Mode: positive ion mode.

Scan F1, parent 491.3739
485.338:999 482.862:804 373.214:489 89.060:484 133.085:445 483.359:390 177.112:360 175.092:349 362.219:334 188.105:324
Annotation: Best ion formula, uncertain: C30H51O5+. Much of the strong signal is not assigned to this ion. Elutes at 482 s.

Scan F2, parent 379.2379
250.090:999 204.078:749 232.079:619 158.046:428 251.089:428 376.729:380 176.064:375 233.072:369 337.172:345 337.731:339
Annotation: The ion is C24H31N2O2+. This scan alone may not settle the call. Much of the strong signal is not assigned to this ion. Elutes at 455 s.

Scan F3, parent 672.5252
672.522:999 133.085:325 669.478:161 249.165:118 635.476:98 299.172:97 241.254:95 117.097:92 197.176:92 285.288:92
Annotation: Unknown. Elutes at 452 s.

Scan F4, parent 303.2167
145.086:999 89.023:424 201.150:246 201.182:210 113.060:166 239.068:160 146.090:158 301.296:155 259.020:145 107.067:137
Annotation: Best ion formula, uncertain: C16H31O5+. Elutes at 418 s.

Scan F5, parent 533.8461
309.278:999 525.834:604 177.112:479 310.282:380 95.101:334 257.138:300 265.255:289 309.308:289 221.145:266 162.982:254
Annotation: No confident match or formula. Elutes at 464 s.

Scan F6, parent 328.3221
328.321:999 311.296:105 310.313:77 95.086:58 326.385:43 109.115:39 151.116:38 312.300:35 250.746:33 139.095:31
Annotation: The ion is C20H42NO2+. Elutes at 461 s.

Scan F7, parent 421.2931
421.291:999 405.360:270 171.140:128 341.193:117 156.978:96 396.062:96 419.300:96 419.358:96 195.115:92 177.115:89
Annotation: Best ion formula, uncertain: C23H42NaO5+. This ion alone may not settle the call. Elutes at 481 s.

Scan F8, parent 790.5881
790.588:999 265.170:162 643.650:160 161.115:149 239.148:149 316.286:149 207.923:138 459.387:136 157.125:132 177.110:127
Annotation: Best ion formula, uncertain: C39H84NO14+. This spectrum alone may not be enough to confirm it. Elutes at 407 s.

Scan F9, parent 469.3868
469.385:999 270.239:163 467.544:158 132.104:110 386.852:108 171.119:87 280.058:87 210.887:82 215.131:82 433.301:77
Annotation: Best ion formula, uncertain: C26H54NaO5+. This ion alone may not settle the call. Elutes at 537 s.

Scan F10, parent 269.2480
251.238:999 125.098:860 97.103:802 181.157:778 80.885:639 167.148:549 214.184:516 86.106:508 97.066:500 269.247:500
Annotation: A weak lead: FA 17:1, C17H32O2, [M+H]+. Much of the strong signal is not assigned to this ion. Elutes at 464 s.

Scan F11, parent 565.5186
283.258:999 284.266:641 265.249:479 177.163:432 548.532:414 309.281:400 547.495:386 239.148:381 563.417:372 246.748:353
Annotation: Best ion formula, uncertain: C36H69O4+. This scan alone may not settle the call. Much of the strong signal is not assigned to this ion. Elutes at 482 s.

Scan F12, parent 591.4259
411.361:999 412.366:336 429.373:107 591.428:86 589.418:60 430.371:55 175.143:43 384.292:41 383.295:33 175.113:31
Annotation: Tentatively CCC(CCC(C)C1CCC2C3C(=O)C=C4CC(OC5OC(CO)C(O)C(O)C5O)CCC4(C)C3CCC12C)C(C)C or a related isomer (C35H58O7, [M+H]+). (p = 0.56). Elutes at 450 s.
Annotated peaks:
- 411.361 C29H47O+
- 429.373 C29H49O2+
- 591.428 precursor
Candidates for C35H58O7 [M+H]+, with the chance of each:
- CCC(CCC(C)C1CCC2C3C(=O)C=C4CC(OC5OC(CO)C(O)C(O)C5O)CCC4(C)C3CCC12C)C(C)C (0.56)
- other (0.44)

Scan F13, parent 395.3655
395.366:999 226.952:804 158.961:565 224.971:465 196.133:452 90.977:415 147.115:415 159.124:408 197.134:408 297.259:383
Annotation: Small ions: 159.124 C6H15N4O+. Elutes at 587 s.

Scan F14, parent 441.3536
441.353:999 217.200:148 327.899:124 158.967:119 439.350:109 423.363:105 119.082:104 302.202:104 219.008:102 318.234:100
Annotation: Best ion formula, uncertain: C24H50NaO5+. This ion alone may not settle the call. Elutes at 500 s.

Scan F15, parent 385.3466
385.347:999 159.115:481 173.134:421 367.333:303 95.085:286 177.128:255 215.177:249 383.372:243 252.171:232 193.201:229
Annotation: Best ion formula, uncertain: C27H45O+. Much of the strong signal is not assigned to this ion. Elutes at 495 s.

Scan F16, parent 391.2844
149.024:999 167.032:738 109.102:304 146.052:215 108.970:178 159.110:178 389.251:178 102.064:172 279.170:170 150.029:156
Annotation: Ion C24H39O4+, likely [M+H]+ of C24H38O4; structure open. Much of the strong signal is not assigned to this ion. Elutes at 524 s.

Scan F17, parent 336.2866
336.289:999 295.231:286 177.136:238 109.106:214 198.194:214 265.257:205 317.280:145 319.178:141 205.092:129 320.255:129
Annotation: Best ion formula, uncertain: C19H39NNaO2+. This ion alone may not settle the call. Elutes at 441 s.

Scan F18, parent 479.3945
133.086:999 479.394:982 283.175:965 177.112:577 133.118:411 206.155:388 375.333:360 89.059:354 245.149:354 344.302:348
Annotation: Ion C26H55O7+, likely [M+H]+ of C26H54O7; structure open. Much of the strong signal is not assigned to this ion. Elutes at 457 s.

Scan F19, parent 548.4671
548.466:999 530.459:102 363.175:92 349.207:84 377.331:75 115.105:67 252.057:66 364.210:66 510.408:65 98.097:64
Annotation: Best ion formula, uncertain: C32H63NNaO4+. This ion alone may not settle the call. Elutes at 565 s.

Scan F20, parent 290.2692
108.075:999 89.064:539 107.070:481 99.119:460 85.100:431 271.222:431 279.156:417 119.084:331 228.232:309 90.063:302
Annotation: Best ion formula, uncertain: C16H36NO3+. Elutes at 432 s.

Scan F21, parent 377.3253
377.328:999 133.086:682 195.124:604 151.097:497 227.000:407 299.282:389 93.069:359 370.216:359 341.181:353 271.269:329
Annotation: Best ion formula, uncertain: C21H45O5+. This scan alone may not settle the call. Much of the strong signal is not assigned to this ion. Elutes at 438 s.

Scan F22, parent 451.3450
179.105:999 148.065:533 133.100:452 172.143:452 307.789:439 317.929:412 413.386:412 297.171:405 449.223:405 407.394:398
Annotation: Not annotated. Elutes at 535 s.

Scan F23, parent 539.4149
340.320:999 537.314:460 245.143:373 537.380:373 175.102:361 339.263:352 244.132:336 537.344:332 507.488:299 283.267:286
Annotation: Best ion formula, uncertain: C28H59O9+. This scan alone may not settle the call. Much of the strong signal is not assigned to this ion. Elutes at 413 s.

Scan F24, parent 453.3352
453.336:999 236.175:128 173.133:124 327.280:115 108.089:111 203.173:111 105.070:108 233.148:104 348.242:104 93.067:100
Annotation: The ion is C28H46NaO3+. This ion alone may not settle the call. Elutes at 497 s.

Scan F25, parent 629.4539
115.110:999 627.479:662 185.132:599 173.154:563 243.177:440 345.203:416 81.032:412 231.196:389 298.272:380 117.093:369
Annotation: Small ions: 173.154 C10H21O2+. Elutes at 564 s.

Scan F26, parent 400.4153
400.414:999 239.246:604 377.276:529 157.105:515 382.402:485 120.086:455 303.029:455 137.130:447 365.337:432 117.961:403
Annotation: Best ion formula, uncertain: C25H54NO2+. Much of the strong signal is not assigned to this ion. Elutes at 491 s.

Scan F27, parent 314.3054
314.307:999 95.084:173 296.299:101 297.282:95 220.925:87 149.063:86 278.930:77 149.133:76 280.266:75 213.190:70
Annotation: Best ion formula, uncertain: C19H40NO2+. Elutes at 441 s.

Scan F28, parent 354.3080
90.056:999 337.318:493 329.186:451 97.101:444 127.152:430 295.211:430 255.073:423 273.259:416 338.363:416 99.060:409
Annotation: Small ions: 97.101 C7H13+, 90.056 C3H8NO2+. Elutes at 444 s.

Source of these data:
Species: Homo sapiens
MS platform: maXis
Sample metadata: extract: ethanol-water (1:1); material: skin swab; clinical group: psoriasis; method: C18 reverse phase, ESI positive, maXis
Title: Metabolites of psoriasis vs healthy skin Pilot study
